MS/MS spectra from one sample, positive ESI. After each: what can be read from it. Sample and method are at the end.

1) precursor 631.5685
91.055 (3, C7H7+), 93.070 (7, C7H9+), 95.086 (52, C7H11+), 97.102 (23, C7H13+), 105.070 (4, C8H9+), 107.086 (6, C8H11+), 109.102 (38, C8H13+), 111.117 (9, C8H15+), 113.097 (5, C7H13O+), 119.086 (4, C9H11+), 121.102 (10, C9H13+), 123.117 (19, C9H15+), 133.102 (5, C10H13+), 135.118 (8, C10H15+), 137.133 (7, C10H17+), 139.112 (4, C9H15O+), 147.118 (6, C11H15+), 149.133 (4, C11H17+), 151.149 (4, C11H19+), 161.133 (6, C12H17+), 163.149 (2, C12H19+), 165.165 (5, C12H21+), 175.149 (5, C13H19+), 177.165 (3, C13H21+), 267.270 (9, C18H35O+), 273.259 (6, C20H33+), 291.270 (9, C20H35O+), 631.569 (100, precursor)
Annotation: C41H75O4+; most likely C41H76O5 as [M+H-H2O]+. No structure assigned. Estimated probability 0.88. Retention 19.4 min.

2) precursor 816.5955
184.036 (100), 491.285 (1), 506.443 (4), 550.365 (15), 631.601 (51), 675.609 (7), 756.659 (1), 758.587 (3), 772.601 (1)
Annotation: Best ion formula, uncertain: C48H83NO7P+. A better scan would help confirm this. Retention 19.5 min.

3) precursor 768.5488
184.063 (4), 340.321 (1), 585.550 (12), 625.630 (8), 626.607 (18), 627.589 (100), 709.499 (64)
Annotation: Best ion formula, uncertain: C43H77NO8P+. What was isolated is the M+2 isotope of that ion. Retention 19.5 min.

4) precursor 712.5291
93.070 (2), 95.086 (8, C7H11+), 97.065 (5, C6H9O+), 97.102 (4), 107.086 (3), 109.102 (5, C8H13+), 111.117 (2), 120.967 (7), 121.102 (5, C9H13+), 123.118 (3), 135.118 (5, C10H15+), 146.983 (100, C2H5NaO4P+), 149.133 (2), 164.009 (12, C2H8NNaO4P+), 211.207 (2), 229.218 (1), 261.259 (2), 279.270 (33, C19H35O+), 367.334 (4), 399.361 (2), 413.209 (1), 507.480 (24, C33H63O3+), 529.462 (11, C33H62NaO3+), 549.491 (9, C35H65O4+), 571.473 (11), 653.456 (63, C35H67NaO7P+ (loss of C3H9N)), 669.448 (2), 712.530 (8, precursor)
Annotation: Likely the lipid PC O-30:1 (C38H76NO7P, [M+Na]+). Estimated probability 0.87. Retention 19.5 min.

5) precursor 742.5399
95.086 (2), 109.102 (1), 146.983 (100, C2H5NaO4P+), 184.074 (66), 184.099 (1), 225.223 (2), 239.239 (2), 427.224 (3), 441.240 (2), 537.490 (46, C34H65O4+), 558.518 (1), 559.472 (52, C34H64NaO4+), 601.521 (2), 683.465 (23, C36H69NaO8P+ (loss of C3H9N)), 742.540 (11, precursor)
Annotation: Likely the lipid PC 31:0 (C39H78NO8P, [M+Na]+). Estimated probability 0.82. Retention 19.5 min.

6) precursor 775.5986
95.086 (1), 109.102 (1), 146.962 (1), 146.983 (100), 184.074 (2), 225.223 (2), 272.298 (2), 427.225 (2), 464.316 (1), 474.300 (5, C24H45NO6P+), 511.390 (1), 570.551 (43), 592.533 (63, C37H70NO4+), 716.526 (21, C39H75NO8P+ (loss of C3H9N)), 775.599 (8, precursor)
Annotation: Best ion formula, uncertain: C42H84N2O8P+. A better scan would help confirm this. Estimated probability 0.90. Retention 19.6 min.

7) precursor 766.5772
184.017 (100, C7H7NO3P+), 480.378 (2), 526.334 (10, C28H49NO6P+), 623.584 (1), 624.576 (7, C42H74NO2+), 625.530 (45), 706.521 (4), 707.481 (2), 721.594 (1), 722.516 (10, C41H73NO7P+ (loss of C3H8)), 723.538 (5, C42H76O7P+ (loss of C2H5N)), 749.448 (1)
Annotation: Tentatively the lipid PC 36:3 (C44H82NO8P, [M+H-H2O]+). Estimated probability 0.62. Retention 19.8 min.

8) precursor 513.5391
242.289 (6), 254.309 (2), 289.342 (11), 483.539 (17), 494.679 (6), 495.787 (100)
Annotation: Likely inorganic or metal-containing ion. Estimated probability 0.65. Retention 19.8 min.

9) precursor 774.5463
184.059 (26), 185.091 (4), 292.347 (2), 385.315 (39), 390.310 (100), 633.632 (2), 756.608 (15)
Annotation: Best ion formula, uncertain: C45H77NO7P+. A better scan would help confirm this. Retention 19.9 min.

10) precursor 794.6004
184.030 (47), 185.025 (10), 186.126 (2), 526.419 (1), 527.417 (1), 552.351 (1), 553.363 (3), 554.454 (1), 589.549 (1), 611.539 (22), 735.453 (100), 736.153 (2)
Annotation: Best ion formula, uncertain: C46H83NO7P+. What was isolated is the M+2 isotope of that ion. Retention 20.0 min.

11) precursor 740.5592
99.117 (1), 146.983 (56, C2H5NaO4P+), 184.074 (3), 237.223 (2), 535.511 (51, C35H67O3+), 557.493 (22), 680.476 (2), 681.311 (1), 681.487 (100, C37H71NaO7P+ (loss of C3H9N)), 740.560 (14, precursor)
Annotation: Tentatively the lipid PC O-32:1 (C40H80NO7P, [M+Na]+). Estimated probability 0.55. Retention 20.0 min.

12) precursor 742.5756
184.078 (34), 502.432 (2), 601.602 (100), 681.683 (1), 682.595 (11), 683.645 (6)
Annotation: Best ion formula, uncertain: C42H81NO7P+. A better scan would help confirm this. Retention 20.1 min.

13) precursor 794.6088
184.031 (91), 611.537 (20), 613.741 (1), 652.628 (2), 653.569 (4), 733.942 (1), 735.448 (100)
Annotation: Best ion formula, uncertain: C46H85NO7P+. A better scan would help confirm this. Estimated probability 0.80. Retention 20.2 min.

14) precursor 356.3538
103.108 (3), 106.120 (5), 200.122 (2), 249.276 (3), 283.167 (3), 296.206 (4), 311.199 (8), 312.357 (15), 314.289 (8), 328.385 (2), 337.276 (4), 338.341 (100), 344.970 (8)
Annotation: Best ion formula, uncertain: C22H46NO2+. Retention 20.2 min.

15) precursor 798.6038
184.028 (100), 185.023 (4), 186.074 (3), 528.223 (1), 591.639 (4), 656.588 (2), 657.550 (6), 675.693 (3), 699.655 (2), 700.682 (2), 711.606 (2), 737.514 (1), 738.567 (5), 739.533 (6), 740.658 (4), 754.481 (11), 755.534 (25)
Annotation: Composition C45H85NO8P+; not identified further. A better scan would help confirm this. Retention 20.2 min.

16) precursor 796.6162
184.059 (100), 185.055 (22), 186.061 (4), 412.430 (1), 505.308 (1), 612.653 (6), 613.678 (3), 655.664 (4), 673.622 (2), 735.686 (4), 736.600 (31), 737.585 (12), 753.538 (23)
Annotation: Best ion formula, uncertain: C46H85NO7P+. What was isolated is the M+2 isotope of that ion. Retention 20.3 min.

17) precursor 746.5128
93.070 (4), 95.086 (7, C7H11+), 97.065 (5, C6H9O+), 97.102 (3), 105.070 (2), 107.086 (3), 109.102 (4), 119.086 (3), 120.967 (45), 121.102 (6, C9H13+), 135.117 (4, C10H15+), 145.998 (12, C2H6NNaO3P+), 164.009 (71, C2H8NNaO4P+), 176.993 (5, C3H7NaO5P+), 184.074 (100), 185.078 (10), 186.078 (3), 203.180 (4, C15H23+), 279.269 (25, C19H35O+), 386.244 (6, C18H38NNaO4P+), 399.229 (3), 417.239 (7, C19H39NaO6P+), 463.224 (33, C23H37NaO6P+), 583.511 (14), 605.493 (64, C39H66NaO3+), 623.504 (8), 703.470 (86, C39H69NaO7P+ (loss of C2H5N)), 746.511 (9, precursor)
Annotation: Best ion formula, uncertain: C41H74NNaO7P+. A better scan would help confirm this. Estimated probability 0.71. Retention 20.3 min.

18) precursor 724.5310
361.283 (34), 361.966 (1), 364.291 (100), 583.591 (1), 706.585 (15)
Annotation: Composition C41H75NO7P+; not identified further. A better scan would help confirm this. Estimated probability 0.90. Retention 20.4 min.

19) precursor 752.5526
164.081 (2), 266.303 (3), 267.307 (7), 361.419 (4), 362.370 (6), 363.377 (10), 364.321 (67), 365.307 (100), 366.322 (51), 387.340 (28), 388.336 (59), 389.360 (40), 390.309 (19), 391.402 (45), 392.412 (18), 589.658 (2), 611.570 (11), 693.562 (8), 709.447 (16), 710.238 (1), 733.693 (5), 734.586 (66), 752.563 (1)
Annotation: Best ion formula, uncertain: C43H77NO7P+. What was isolated is the M+2 isotope of that ion. Retention 20.4 min.

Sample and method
Species: Homo sapiens
MS platform: LTQ Orbitrap Velos
Preparation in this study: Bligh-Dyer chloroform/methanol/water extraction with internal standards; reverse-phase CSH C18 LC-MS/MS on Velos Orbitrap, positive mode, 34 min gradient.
Material: cells
Time: 48 h
Strain: HEK293T
Project: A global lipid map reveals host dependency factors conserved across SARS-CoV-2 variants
